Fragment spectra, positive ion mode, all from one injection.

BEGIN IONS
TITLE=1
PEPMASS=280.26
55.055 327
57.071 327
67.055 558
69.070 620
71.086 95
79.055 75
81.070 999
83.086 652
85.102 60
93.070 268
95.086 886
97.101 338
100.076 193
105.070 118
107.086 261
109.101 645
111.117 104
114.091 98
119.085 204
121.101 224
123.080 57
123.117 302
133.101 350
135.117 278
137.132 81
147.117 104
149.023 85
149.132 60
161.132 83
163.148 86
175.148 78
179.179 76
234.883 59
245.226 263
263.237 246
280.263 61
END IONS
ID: Low-mass fragments fit 85.102 C6H13+, 79.055 C6H7+, 71.086 C5H11+, 69.070 C5H9+, 67.055 C5H7+. Retention time: 7.7 min.

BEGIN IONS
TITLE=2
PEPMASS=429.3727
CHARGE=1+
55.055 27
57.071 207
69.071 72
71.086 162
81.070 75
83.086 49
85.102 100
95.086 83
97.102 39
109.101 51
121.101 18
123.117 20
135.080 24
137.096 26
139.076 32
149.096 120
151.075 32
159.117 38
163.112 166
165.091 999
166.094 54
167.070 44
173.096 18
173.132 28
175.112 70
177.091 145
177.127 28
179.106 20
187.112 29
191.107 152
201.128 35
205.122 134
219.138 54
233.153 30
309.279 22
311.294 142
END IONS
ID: Low-mass fragments fit 163.112 C11H15O+, 149.096 C10H13O+, 109.101 C8H13+, 95.086 C7H11+, 85.102 C6H13+, 81.070 C6H9+, 71.086 C5H11+, 69.071 C5H9+. Retention time: 8.2 min.

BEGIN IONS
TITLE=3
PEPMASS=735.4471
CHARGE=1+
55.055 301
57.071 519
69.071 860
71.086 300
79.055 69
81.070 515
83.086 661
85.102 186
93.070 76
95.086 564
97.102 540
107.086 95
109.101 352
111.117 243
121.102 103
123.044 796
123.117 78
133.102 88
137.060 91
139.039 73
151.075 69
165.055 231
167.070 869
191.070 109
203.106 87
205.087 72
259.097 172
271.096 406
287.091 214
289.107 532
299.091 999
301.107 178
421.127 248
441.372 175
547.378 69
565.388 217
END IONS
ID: Low-mass fragments fit 139.039 C7H7O3+, 137.060 C8H9O2+, 133.102 C10H13+, 123.117 C9H15+, 123.044 C7H7O2+, 121.102 C9H13+, 111.117 C8H15+, 109.101 C8H13+, 107.086 C8H11+, 97.102 C7H13+, 95.086 C7H11+, 93.070 C7H9+, 85.102 C6H13+, 83.086 C6H11+, 81.070 C6H9+, 79.055 C6H7+, 71.086 C5H11+, 69.071 C5H9+. Retention time: 7.8 min.

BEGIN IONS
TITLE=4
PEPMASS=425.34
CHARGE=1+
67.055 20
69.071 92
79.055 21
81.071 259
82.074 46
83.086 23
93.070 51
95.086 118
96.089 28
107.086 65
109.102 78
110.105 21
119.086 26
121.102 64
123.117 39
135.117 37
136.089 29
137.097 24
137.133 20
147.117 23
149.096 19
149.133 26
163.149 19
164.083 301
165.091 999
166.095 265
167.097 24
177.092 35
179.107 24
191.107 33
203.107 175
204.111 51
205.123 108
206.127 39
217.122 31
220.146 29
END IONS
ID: Low-mass fragments fit 121.102 C9H13+, 109.102 C8H13+, 107.086 C8H11+, 95.086 C7H11+, 93.070 C7H9+, 81.071 C6H9+. Retention time: 8.6 min.

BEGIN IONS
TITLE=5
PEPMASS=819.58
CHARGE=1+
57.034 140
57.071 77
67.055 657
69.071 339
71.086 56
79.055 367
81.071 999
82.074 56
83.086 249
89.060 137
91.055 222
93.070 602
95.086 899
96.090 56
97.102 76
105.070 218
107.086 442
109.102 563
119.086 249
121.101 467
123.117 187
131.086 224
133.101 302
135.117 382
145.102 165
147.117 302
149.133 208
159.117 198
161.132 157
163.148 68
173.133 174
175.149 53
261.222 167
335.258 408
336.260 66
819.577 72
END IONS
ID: Low-mass fragments fit 173.133 C13H17+, 163.148 C12H19+, 161.132 C12H17+, 159.117 C12H15+, 149.133 C11H17+, 147.117 C11H15+, 145.102 C11H13+, 135.117 C10H15+, 133.101 C10H13+, 131.086 C10H11+, 123.117 C9H15+, 121.101 C9H13+, 119.086 C9H11+, 109.102 C8H13+, 107.086 C8H11+, 105.070 C8H9+, 97.102 C7H13+, 95.086 C7H11+, 93.070 C7H9+, 91.055 C7H7+, 89.060 C4H9O2+, 83.086 C6H11+, 81.071 C6H9+, 79.055 C6H7+. Often a marker: 91.055 (benzyl or tropylium); isomers are possible. Retention time: 8.7 min.

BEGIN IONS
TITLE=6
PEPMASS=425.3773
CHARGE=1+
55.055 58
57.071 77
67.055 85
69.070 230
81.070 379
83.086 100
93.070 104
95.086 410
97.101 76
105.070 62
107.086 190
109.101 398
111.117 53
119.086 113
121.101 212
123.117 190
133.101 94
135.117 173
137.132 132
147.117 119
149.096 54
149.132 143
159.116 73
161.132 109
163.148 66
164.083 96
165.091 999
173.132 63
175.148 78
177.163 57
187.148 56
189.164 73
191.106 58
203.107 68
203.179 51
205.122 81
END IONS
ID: Low-mass fragments fit 173.132 C13H17+, 161.132 C12H17+, 149.132 C11H17+, 149.096 C10H13O+, 147.117 C11H15+, 137.132 C10H17+, 135.117 C10H15+, 133.101 C10H13+, 123.117 C9H15+, 121.101 C9H13+, 119.086 C9H11+, 111.117 C8H15+, 109.101 C8H13+, 107.086 C8H11+, 105.070 C8H9+, 97.101 C7H13+, 95.086 C7H11+, 93.070 C7H9+, 83.086 C6H11+, 81.070 C6H9+, 69.070 C5H9+, 67.055 C5H7+, 55.055 C4H7+. Retention time: 8.0 min.

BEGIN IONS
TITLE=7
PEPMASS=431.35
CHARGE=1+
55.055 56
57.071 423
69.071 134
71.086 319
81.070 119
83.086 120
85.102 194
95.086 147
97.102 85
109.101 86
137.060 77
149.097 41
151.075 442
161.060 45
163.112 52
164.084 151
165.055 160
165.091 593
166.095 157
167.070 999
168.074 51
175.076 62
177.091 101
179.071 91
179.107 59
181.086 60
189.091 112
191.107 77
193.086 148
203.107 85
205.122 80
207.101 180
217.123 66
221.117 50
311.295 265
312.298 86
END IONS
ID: Low-mass fragments fit 163.112 C11H15O+, 137.060 C8H9O2+, 109.101 C8H13+, 97.102 C7H13+, 95.086 C7H11+, 85.102 C6H13+, 83.086 C6H11+, 81.070 C6H9+. Retention time: 8.4 min.

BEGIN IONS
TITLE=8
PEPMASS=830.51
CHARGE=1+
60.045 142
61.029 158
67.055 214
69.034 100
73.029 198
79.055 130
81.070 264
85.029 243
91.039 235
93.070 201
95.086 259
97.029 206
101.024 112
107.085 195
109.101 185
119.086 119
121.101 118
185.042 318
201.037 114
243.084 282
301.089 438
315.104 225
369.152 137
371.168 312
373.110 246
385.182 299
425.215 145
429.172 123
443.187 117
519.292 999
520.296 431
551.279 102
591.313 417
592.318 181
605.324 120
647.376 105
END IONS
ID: Low-mass fragments fit 121.101 C9H13+, 119.086 C9H11+, 109.101 C8H13+, 107.085 C8H11+, 101.024 C4H5O3+, 97.029 C5H5O2+, 95.086 C7H11+, 93.070 C7H9+, 91.039 C3H7O3+, 85.029 C4H5O2+, 81.070 C6H9+, 79.055 C6H7+, 73.029 C3H5O2+, 69.034 C4H5O+, 67.055 C5H7+. Retention time: 7.8 min.

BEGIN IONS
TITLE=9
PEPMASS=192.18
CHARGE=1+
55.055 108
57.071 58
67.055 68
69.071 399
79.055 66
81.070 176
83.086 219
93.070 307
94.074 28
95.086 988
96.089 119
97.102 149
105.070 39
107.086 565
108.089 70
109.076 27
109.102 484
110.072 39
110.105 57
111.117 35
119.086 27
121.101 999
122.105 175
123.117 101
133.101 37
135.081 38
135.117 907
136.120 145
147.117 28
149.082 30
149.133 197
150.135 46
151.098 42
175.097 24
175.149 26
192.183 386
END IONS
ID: Not annotated. Retention time: 7.8 min.

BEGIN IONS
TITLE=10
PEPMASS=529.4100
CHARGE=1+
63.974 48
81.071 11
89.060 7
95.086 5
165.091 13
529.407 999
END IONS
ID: Low-mass fragments fit 165.091 C10H13O2+, 95.086 C7H11+, 89.060 C4H9O2+, 81.071 C6H9+. Retention time: 8.4 min.

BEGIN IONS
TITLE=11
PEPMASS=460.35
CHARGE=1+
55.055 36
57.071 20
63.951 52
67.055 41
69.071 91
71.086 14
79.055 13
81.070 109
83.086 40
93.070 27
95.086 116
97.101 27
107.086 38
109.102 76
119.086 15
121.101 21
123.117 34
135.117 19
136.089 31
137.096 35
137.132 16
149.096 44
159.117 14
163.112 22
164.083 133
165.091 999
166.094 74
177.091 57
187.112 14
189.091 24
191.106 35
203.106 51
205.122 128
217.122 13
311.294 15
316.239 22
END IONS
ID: Tentative composition C29H47O4+. The selected precursor is its M+1 isotope peak. Retention time: 7.9 min.

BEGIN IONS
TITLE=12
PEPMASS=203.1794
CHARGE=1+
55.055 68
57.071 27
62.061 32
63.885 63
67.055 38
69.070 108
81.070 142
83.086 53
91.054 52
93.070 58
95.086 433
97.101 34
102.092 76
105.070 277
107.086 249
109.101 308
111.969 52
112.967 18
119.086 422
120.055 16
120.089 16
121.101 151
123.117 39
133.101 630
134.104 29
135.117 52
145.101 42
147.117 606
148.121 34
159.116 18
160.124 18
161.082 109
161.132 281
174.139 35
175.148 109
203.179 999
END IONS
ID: Low-mass fragments fit 161.132 C12H17+, 147.117 C11H15+, 145.101 C11H13+, 135.117 C10H15+, 133.101 C10H13+, 123.117 C9H15+, 121.101 C9H13+, 119.086 C9H11+, 109.101 C8H13+, 107.086 C8H11+, 105.070 C8H9+, 97.101 C7H13+, 95.086 C7H11+, 93.070 C7H9+, 91.054 C7H7+, 83.086 C6H11+, 81.070 C6H9+, 69.070 C5H9+, 67.055 C5H7+, 55.055 C4H7+. Retention time: 7.8 min.

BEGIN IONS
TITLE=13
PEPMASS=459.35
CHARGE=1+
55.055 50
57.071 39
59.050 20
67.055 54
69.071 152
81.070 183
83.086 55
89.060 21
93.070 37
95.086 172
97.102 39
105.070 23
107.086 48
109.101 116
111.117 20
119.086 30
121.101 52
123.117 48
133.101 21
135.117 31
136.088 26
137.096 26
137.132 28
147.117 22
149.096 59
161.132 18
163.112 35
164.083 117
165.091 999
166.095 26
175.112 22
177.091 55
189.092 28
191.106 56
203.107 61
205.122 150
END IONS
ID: Low-mass fragments fit 149.096 C10H13O+, 121.101 C9H13+, 109.101 C8H13+, 95.086 C7H11+, 83.086 C6H11+, 81.070 C6H9+, 67.055 C5H7+. Retention time: 7.9 min.

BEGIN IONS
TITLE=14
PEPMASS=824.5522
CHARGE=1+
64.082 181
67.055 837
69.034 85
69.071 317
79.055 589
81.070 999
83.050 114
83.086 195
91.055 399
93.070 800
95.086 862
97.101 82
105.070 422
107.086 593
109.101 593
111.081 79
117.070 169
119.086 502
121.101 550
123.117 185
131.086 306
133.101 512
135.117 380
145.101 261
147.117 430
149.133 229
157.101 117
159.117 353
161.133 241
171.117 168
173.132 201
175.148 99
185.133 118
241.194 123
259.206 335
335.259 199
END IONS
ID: Low-mass fragments fit 173.132 C13H17+, 171.117 C13H15+, 161.133 C12H17+, 159.117 C12H15+, 157.101 C12H13+, 149.133 C11H17+, 147.117 C11H15+, 145.101 C11H13+, 135.117 C10H15+, 133.101 C10H13+, 131.086 C10H11+, 123.117 C9H15+, 121.101 C9H13+, 119.086 C9H11+, 117.070 C9H9+, 111.081 C7H11O+, 109.101 C8H13+, 107.086 C8H11+, 105.070 C8H9+, 97.101 C7H13+, 95.086 C7H11+, 93.070 C7H9+, 91.055 C7H7+, 83.086 C6H11+, 83.050 C5H7O+, 81.070 C6H9+, 79.055 C6H7+, 69.071 C5H9+, 69.034 C4H5O+, 67.055 C5H7+. Often a marker: 91.055 (benzyl or tropylium); isomers are possible. Retention time: 7.8 min.

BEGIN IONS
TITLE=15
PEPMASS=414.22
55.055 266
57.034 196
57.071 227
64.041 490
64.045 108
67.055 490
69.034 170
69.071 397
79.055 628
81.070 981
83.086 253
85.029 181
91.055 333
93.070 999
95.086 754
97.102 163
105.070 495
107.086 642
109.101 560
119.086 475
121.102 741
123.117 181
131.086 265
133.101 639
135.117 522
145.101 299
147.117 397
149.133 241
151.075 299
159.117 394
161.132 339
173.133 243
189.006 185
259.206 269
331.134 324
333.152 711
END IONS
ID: Low-mass fragments fit 173.133 C13H17+, 159.117 C12H15+, 149.133 C11H17+, 147.117 C11H15+, 145.101 C11H13+, 135.117 C10H15+, 133.101 C10H13+, 131.086 C10H11+, 123.117 C9H15+, 121.102 C9H13+, 119.086 C9H11+, 109.101 C8H13+, 107.086 C8H11+, 105.070 C8H9+, 97.102 C7H13+, 95.086 C7H11+, 93.070 C7H9+, 91.055 C7H7+, 85.029 C4H5O2+, 83.086 C6H11+, 81.070 C6H9+, 69.034 C4H5O+. Often a marker: 91.055 (benzyl or tropylium); isomers are possible. Retention time: 7.9 min.

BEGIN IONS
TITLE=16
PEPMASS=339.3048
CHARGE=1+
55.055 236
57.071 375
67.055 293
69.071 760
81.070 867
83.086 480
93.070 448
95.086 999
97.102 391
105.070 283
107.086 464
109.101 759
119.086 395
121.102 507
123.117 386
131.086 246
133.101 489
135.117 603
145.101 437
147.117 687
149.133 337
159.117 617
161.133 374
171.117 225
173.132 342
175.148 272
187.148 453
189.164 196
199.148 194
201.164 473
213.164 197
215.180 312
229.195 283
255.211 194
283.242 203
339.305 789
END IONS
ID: Low-mass fragments fit 173.132 C13H17+, 171.117 C13H15+, 161.133 C12H17+, 159.117 C12H15+, 149.133 C11H17+, 147.117 C11H15+, 145.101 C11H13+, 135.117 C10H15+, 133.101 C10H13+, 131.086 C10H11+, 123.117 C9H15+, 121.102 C9H13+, 119.086 C9H11+, 109.101 C8H13+, 107.086 C8H11+, 105.070 C8H9+, 97.102 C7H13+, 95.086 C7H11+, 93.070 C7H9+, 83.086 C6H11+, 81.070 C6H9+, 67.055 C5H7+. Retention time: 8.4 min.

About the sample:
Organism: Euphorbiaceae
MS platform: Q-Exactive Plus
Preparation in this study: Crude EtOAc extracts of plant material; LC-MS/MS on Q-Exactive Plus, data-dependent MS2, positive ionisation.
Extract: ethyl acetate
Material: plant crude extract
Setting: New Caledonia
Method: Q-Exactive Plus, ddMS2, positive mode
Project: New Caledonian Euphorbiaceae part2
